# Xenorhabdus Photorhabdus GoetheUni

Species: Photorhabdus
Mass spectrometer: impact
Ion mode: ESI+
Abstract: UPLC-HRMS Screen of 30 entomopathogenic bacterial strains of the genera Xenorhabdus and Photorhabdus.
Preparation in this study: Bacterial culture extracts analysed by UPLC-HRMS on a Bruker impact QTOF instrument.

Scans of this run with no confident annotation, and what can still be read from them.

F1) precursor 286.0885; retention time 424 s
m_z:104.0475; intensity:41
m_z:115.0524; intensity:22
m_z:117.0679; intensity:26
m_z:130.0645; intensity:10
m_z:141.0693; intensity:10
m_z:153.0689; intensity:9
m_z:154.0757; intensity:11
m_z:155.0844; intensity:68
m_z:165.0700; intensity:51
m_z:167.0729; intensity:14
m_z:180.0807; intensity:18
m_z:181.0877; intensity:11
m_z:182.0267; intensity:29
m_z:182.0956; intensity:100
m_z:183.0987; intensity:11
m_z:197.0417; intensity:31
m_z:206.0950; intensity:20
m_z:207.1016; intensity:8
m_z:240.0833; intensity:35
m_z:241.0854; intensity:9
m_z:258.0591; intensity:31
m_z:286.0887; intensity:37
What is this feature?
Neutral losses: CH2O2 to 240.0833. Candidate ion formulas, none certain: C16H16NO2S+ 0.66. Top candidate: [M+H]+ of C16H15NO2S. Under C16H16NO2S+: fragment formulas: 240.0833 C15H14NS+, 206.0950 C15H12N+, 197.0417 C13H9S+, 182.0956 C13H12N+, 182.0267 C8H8NO2S+, 155.0844 C12H11+, 153.0689 C12H9+, 141.0693 C11H9+, 130.0645 C9H8N+, 117.0679 C9H9+, 115.0524 C9H7+, 104.0475 C7H6N+. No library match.

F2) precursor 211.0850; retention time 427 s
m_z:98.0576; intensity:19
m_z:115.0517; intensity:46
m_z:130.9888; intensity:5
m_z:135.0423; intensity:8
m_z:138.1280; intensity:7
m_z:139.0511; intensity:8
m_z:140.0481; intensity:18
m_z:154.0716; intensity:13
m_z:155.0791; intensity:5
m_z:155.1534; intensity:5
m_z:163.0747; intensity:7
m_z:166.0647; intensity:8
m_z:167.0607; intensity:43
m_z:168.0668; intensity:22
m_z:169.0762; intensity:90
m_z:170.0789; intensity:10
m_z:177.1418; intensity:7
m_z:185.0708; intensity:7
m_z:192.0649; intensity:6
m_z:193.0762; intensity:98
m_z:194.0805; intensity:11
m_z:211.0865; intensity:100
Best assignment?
[M+H]+ of C13H10N2O, probably 1-acetyl beta carboline, CC(=O)c1nccc2c1[nH]c1ccccc12. Likely class: Harmala alkaloids.
Peaks:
  115.0517: C9H7+ loss of C4H4N2O
  139.0511: C11H7+ loss of C2H4N2O
  140.0481: C10H6N+ loss of C3H5NO
  166.0647: C12H8N+ loss of CH3NO
  167.0607: C11H7N2+ loss of C2H4O
  169.0762: C11H9N2+ loss of C2H2O
  185.0708: C11H9N2O+ loss of C2H2
  193.0762: C13H9N2+ loss of H2O
  211.0865: precursor
Ranked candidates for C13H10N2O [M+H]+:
  1-acetyl beta carboline, CC(=O)c1nccc2c1[nH]c1ccccc12 (90%)
  other (10%)

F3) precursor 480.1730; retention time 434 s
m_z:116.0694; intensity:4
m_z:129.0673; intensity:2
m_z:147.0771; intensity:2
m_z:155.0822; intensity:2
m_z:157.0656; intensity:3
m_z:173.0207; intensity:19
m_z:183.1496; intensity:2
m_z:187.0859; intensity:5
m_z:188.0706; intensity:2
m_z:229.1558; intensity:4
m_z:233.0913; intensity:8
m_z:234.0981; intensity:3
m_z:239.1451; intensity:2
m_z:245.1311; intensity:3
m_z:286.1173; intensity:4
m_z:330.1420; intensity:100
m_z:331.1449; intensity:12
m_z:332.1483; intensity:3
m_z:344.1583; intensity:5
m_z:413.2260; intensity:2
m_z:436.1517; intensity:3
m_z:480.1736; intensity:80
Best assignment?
Likely formula C23H27N3O7 ([M+Na]+, ion C23H27N3NaO7+). Likely class: Benzene and substituted derivatives. This ion alone may not settle the call.
Peaks:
  116.0694: C5H10NO2+
  187.0859: C11H11N2O+
  480.1736: precursor

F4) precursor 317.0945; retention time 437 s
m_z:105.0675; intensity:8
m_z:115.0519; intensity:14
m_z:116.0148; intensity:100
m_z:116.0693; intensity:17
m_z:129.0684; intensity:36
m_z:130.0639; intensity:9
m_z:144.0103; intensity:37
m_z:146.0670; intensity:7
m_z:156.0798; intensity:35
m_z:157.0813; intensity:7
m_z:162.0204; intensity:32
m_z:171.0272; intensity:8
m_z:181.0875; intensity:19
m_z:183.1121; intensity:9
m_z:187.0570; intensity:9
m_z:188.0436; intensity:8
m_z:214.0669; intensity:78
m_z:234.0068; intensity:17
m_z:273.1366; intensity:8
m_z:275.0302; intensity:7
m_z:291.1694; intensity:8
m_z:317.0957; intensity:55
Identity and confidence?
Candidate ion formulas, none certain: C16H17N2O3S+ 0.75. Top candidate: [M+H]+ of C16H16N2O3S. Under C16H17N2O3S+: peaks explained: 214.0669 C13H12NS+, 187.0570 C12H11S+, 162.0204 C5H8NO3S+, 156.0798 C11H10N+, 144.0103 C5H6NO2S+, 130.0639 C9H8N+, 129.0684 C10H9+, 116.0693 C5H10NO2+, 116.0148 C4H6NOS+, 115.0519 C9H7+, 105.0675 C8H9+. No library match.

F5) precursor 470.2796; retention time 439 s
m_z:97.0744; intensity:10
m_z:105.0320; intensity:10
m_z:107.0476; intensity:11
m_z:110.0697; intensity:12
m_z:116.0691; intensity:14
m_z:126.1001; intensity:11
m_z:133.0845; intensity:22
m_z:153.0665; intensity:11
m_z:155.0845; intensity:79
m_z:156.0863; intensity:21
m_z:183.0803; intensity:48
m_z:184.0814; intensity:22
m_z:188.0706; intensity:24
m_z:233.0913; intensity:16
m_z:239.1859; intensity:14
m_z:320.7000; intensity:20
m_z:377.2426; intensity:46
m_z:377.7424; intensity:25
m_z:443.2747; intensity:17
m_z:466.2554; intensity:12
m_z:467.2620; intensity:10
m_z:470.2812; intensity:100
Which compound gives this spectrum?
Low-mass fragments fit 155.0845 C12H11+, 116.0691 C5H10NO2+. No confident formula. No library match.

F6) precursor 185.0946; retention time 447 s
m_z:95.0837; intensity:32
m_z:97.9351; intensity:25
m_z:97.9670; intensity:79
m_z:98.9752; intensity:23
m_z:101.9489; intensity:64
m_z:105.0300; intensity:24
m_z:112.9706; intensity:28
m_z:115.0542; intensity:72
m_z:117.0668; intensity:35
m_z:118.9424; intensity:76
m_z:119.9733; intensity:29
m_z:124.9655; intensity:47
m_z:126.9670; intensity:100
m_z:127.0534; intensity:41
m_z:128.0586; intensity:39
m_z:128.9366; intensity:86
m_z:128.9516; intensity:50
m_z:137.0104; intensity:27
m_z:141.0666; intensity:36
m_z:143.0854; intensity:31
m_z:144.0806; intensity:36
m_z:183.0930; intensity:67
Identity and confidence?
Ion formula probably C13H13O+. This scan alone may not settle the call. Much of the strong signal is not assigned to this ion.

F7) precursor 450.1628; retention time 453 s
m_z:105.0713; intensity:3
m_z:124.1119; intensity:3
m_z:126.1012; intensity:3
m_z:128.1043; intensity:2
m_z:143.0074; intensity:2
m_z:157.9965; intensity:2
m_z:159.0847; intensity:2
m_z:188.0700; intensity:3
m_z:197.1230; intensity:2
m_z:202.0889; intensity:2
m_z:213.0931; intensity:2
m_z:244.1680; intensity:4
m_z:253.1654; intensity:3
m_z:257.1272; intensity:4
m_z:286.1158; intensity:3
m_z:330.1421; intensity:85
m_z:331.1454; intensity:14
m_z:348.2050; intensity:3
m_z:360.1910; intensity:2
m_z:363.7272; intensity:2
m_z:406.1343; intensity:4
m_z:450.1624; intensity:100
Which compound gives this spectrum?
Ion formula probably C22H25N3NaO6+. This ion alone may not settle the call.
Peaks:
  244.1680: C16H22NO+
  450.1624: precursor

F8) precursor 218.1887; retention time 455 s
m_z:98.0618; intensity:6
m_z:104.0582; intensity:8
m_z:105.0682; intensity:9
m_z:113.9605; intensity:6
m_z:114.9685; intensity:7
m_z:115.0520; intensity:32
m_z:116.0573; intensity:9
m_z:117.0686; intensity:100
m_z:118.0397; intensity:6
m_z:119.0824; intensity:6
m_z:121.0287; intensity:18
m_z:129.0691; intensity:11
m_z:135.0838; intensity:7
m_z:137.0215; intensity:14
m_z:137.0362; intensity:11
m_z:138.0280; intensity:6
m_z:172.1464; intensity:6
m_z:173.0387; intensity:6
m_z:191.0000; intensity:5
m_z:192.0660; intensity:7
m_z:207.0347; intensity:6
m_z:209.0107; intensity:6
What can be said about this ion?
Ion formula probably C15H24N+.
Peaks:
  105.0682: C8H9+ loss of C7H15N
  115.0520: C9H7+ loss of C6H17N
  117.0686: C9H9+ loss of C6H15N

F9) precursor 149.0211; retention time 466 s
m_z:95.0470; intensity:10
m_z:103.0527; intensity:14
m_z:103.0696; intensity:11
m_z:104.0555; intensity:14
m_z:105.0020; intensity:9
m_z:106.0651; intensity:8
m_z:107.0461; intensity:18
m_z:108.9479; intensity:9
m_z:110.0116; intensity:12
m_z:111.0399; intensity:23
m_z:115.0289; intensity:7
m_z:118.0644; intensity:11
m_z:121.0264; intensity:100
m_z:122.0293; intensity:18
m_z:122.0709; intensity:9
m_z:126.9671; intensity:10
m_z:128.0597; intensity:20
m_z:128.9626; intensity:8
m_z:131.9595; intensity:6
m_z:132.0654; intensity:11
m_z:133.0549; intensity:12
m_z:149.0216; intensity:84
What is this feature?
Ion formula probably C8H5O3+. Possibly formed in the source.

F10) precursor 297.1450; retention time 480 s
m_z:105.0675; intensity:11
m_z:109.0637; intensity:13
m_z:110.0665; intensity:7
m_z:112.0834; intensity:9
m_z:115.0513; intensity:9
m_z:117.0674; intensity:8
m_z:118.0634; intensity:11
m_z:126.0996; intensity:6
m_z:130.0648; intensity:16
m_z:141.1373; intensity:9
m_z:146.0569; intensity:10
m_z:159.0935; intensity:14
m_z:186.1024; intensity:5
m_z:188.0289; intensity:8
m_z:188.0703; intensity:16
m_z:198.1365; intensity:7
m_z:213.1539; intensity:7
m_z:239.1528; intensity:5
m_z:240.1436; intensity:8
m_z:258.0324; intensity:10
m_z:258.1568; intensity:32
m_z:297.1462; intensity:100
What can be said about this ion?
Composition C17H22NaO3+; not identified further. This ion alone may not settle the call.

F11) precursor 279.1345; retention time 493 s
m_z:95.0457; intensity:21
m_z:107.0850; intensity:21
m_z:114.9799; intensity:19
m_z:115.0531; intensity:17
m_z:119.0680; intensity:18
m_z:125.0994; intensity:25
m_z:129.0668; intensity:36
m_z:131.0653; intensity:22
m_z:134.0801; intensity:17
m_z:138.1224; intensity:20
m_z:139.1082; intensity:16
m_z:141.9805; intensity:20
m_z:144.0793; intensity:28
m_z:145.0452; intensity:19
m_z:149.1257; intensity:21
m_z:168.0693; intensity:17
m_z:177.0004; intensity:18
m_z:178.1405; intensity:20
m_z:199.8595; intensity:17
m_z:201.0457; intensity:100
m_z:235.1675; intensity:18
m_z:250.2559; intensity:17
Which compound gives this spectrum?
Ion formula probably C14H19N2O4+. This spectrum alone may not be enough to confirm it. Much of the strong signal is not assigned to this ion.

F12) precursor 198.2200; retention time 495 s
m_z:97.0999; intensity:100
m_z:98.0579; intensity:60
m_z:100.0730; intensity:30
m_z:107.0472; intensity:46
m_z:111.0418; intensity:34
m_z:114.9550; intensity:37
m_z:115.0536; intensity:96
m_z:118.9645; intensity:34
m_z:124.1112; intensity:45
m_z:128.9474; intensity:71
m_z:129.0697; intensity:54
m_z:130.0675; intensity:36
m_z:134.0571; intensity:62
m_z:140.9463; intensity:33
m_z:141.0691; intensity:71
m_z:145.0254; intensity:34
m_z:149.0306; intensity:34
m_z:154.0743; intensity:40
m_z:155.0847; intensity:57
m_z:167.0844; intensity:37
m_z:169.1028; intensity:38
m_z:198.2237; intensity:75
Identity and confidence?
Low-mass fragments fit 97.0999 C7H13+. No confident formula. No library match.

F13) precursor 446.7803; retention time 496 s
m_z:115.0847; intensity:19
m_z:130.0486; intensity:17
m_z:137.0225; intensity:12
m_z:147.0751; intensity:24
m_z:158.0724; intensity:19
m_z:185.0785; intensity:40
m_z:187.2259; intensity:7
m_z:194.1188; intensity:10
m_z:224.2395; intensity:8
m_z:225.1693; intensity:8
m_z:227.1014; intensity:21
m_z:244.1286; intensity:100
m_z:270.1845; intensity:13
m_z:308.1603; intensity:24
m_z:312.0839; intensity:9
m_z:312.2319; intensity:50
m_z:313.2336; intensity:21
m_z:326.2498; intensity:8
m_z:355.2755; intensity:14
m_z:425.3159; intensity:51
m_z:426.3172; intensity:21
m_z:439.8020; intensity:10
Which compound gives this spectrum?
Low-mass fragments fit 115.0847 C5H11N2O+. No confident formula. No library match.

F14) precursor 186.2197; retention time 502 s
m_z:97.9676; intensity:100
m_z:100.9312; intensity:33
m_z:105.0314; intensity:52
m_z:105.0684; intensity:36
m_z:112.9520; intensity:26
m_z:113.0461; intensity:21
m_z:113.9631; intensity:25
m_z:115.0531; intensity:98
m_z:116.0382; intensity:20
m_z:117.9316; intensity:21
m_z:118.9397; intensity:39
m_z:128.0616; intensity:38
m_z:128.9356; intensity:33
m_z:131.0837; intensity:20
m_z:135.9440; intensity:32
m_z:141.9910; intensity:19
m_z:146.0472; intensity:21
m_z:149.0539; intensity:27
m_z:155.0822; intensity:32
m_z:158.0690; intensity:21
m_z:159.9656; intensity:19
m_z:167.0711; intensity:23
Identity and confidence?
Ion formula probably C12H28N+. This scan alone may not settle the call. Much of the strong signal is not assigned to this ion.

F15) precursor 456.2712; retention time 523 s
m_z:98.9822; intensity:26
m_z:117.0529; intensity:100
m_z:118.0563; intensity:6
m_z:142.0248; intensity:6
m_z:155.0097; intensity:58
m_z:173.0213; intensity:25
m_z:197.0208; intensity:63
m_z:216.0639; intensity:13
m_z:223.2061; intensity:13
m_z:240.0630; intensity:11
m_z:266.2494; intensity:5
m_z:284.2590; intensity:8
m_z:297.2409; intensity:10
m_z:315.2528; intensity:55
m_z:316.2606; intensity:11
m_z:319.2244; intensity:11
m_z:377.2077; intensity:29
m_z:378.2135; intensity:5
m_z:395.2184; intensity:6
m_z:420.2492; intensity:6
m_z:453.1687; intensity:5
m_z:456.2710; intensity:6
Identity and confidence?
Tentatively the lipid LPE 15:0;O (C20H42NO8P, [M+H]+).
Peaks:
  98.9822: H4O4P+
  117.0529: C5H9O3+
  142.0248: C2H9NO4P+
  223.2061: C15H27O+
  297.2409: C18H33O3+ loss of C2H10NO5P
  315.2528: C18H35O4+ loss of C2H8NO4P
  377.2077: C18H34O6P+ loss of C2H9NO2
  395.2184: C18H36O7P+ loss of C2H7NO
  420.2492: C20H39NO6P+ loss of 2 H2O
  456.2710: precursor

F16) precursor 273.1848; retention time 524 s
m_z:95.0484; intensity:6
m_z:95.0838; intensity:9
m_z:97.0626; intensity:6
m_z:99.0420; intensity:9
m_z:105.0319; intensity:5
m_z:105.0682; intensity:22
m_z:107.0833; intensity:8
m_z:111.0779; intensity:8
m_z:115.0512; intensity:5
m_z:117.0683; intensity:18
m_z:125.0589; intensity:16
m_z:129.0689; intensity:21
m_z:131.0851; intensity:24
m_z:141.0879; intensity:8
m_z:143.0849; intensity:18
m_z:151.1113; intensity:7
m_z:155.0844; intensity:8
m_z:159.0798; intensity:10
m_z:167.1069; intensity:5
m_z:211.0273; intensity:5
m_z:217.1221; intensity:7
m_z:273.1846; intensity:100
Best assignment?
Ion formula probably C18H25O2+. This spectrum alone may not be enough to confirm it.
Peaks:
  95.0484: C6H7O+ loss of C12H18O
  95.0838: C7H11+ loss of C11H14O2
  97.0626: C6H9O+ loss of C12H16O
  99.0420: C5H7O2+ loss of C13H18
  105.0319: C7H5O+ loss of C11H20O
  105.0682: C8H9+ loss of C10H16O2
  107.0833: C8H11+ loss of C10H14O2
  111.0779: C7H11O+ loss of C11H14O
  117.0683: C9H9+ loss of C9H16O2
  125.0589: C7H9O2+ loss of C11H16
  129.0689: C10H9+ loss of C8H16O2
  131.0851: C10H11+ loss of C8H14O2
  141.0879: C8H13O2+ loss of C10H12
  143.0849: C11H11+ loss of C7H14O2
  151.1113: C10H15O+ loss of C8H10O
  155.0844: C12H11+ loss of C6H14O2
  159.0798: C11H11O+ loss of C7H14O
  167.1069: C10H15O2+ loss of C8H10
  217.1221: C14H17O2+ loss of C4H8
  273.1846: precursor

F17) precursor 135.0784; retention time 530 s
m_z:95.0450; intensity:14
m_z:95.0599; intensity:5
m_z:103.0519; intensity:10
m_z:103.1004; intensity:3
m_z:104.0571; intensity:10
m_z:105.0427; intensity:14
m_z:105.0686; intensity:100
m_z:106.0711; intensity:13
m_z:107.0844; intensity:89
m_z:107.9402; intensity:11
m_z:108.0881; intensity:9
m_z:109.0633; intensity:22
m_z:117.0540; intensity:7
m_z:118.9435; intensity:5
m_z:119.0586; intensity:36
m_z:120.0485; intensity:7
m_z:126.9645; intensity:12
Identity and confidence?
Ion formula probably C9H11O+. This scan alone may not settle the call.
Peaks:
  103.0519: C8H7+ loss of CH4O
  105.0686: C8H9+ loss of CH2O
  107.0844: C8H11+ loss of CO
  109.0633: C7H9O+ loss of C2H2

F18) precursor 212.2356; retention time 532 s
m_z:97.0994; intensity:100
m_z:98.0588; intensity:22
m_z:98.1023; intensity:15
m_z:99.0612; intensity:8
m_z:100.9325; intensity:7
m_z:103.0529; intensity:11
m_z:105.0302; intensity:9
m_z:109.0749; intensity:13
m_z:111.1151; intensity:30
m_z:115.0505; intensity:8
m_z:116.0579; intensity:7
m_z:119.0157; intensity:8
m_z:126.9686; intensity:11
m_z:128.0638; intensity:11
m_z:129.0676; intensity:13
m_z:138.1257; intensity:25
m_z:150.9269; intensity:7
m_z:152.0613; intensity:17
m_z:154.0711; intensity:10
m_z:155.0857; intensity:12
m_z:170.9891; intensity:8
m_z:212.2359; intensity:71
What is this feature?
Ion formula probably C14H30N+.

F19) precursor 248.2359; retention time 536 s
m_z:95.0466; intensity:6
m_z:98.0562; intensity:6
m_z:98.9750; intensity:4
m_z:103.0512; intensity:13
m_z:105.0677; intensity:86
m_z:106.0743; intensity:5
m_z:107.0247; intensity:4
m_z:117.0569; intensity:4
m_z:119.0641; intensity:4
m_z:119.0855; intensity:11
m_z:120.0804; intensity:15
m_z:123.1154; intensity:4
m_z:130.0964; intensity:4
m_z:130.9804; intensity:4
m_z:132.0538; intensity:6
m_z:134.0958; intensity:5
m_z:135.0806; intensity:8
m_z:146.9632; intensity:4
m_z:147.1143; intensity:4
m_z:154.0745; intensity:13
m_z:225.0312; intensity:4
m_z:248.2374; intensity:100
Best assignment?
Ion formula probably C17H30N+.
Peaks:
  105.0677: C8H9+ loss of C9H21N
  119.0855: C9H11+ loss of C8H19N
  120.0804: C8H10N+ loss of C9H20
  123.1154: C9H15+ loss of C8H15N
  134.0958: C9H12N+ loss of C8H18
  147.1143: C11H15+ loss of C6H15N
  248.2374: precursor

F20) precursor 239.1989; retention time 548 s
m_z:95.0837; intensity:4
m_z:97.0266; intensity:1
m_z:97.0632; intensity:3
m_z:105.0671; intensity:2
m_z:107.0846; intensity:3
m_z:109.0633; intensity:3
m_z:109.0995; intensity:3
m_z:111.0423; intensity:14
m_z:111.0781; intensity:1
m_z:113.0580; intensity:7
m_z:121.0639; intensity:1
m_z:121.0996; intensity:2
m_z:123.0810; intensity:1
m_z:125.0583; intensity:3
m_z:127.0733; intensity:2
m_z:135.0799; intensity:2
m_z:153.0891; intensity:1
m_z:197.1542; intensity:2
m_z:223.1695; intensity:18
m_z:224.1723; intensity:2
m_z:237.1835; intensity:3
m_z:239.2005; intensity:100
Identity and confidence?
Likely formula C15H26O2 ([M+H]+, ion C15H27O2+). This scan alone may not settle the call.
Peaks:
  95.0837: C7H11+ loss of C8H16O2
  97.0266: C5H5O2+ loss of C10H22
  97.0632: C6H9O+ loss of C9H18O
  105.0671: C8H9+ loss of C7H18O2
  107.0846: C8H11+ loss of C7H16O2
  109.0633: C7H9O+ loss of C8H18O
  109.0995: C8H13+ loss of C7H14O2
  111.0423: C6H7O2+ loss of C9H20
  111.0781: C7H11O+ loss of C8H16O
  113.0580: C6H9O2+ loss of C9H18
  121.0639: C8H9O+ loss of C7H18O
  121.0996: C9H13+ loss of C6H14O2
  123.0810: C8H11O+ loss of C7H16O
  125.0583: C7H9O2+ loss of C8H18
  127.0733: C7H11O2+ loss of C8H16
  153.0891: C9H13O2+ loss of C6H14
  223.1695: C14H23O2+ loss of CH4
  239.2005: precursor

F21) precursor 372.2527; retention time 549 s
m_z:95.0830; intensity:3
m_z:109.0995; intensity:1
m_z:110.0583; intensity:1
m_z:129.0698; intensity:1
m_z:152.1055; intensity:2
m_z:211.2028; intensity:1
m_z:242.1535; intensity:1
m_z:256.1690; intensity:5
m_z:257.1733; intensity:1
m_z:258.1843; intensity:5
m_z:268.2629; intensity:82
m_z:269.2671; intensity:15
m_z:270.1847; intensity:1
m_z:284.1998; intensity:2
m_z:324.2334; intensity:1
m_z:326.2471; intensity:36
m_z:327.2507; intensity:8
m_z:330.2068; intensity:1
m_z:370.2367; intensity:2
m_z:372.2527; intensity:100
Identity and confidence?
Neutral losses: CH2O2 to 326.2471. Candidate ion formulas, none certain: C23H34NO3+ 0.81. Top candidate: [M+H]+ of C23H33NO3. Under C23H34NO3+: main product ions: 326.2471 C22H32NO+, 258.1843 C17H24NO+, 256.1690 C17H22NO+. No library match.

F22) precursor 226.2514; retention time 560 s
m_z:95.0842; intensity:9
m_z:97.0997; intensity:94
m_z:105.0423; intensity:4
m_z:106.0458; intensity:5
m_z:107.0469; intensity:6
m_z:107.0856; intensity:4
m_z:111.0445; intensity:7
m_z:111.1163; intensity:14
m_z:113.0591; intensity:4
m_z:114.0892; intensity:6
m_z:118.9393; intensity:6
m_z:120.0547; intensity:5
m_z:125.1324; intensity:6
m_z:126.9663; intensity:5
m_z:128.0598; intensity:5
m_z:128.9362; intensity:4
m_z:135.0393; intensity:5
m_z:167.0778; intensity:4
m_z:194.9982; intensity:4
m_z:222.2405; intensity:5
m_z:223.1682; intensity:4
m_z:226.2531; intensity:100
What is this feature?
Ion formula probably C15H32N+.
Peaks:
  95.0842: C7H11+ loss of C8H21N
  97.0997: C7H13+ loss of C8H19N
  111.1163: C8H15+ loss of C7H17N
  125.1324: C9H17+ loss of C6H15N
  226.2531: precursor
